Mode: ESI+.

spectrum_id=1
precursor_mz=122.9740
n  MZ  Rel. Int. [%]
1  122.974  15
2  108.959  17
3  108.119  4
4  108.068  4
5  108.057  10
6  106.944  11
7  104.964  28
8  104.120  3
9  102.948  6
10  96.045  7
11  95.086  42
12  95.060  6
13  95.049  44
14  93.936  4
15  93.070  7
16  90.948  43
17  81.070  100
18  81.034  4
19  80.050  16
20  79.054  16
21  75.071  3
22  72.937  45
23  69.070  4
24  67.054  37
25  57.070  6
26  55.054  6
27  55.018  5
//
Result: Losses from the precursor: H2O to 104.964, CH4O to 90.948. No formula scored well. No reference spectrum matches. It comes off at 5.4 min.

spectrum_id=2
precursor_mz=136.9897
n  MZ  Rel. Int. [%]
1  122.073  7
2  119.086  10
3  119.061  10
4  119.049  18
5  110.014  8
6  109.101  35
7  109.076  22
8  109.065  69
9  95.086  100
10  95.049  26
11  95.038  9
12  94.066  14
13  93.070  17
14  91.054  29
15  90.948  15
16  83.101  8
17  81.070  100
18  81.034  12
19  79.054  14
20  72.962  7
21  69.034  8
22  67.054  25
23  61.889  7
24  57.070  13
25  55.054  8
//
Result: Losses from the precursor: C2H6O to 90.948. No formula scored well. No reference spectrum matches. It comes off at 5.4 min.

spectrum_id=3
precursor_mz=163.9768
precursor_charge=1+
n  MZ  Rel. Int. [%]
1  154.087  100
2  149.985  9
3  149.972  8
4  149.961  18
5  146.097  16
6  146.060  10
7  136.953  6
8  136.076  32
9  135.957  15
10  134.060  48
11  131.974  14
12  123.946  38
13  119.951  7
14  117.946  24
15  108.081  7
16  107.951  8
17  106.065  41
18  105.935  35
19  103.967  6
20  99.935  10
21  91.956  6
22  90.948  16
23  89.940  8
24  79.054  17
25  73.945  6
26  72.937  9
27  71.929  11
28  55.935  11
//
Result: Likely inorganic or metal-containing ion. (p = 0.80). It comes off at 5.4 min.

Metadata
Acquired on: Q Exactive HF
Study design: Surface water samples from Luxembourgish rivers were collected roughly every four weeks and concentrated by solid-phase extraction. Extracts were screened for pharmaceuticals and their transformation products by non-target LC-HRMS. The design allows comparison of sampling year and month.
Material: river surface water
Setting: river, Luxembourg monitoring
Method: LC-HRMS Q Exactive HF, positive mode
Extract: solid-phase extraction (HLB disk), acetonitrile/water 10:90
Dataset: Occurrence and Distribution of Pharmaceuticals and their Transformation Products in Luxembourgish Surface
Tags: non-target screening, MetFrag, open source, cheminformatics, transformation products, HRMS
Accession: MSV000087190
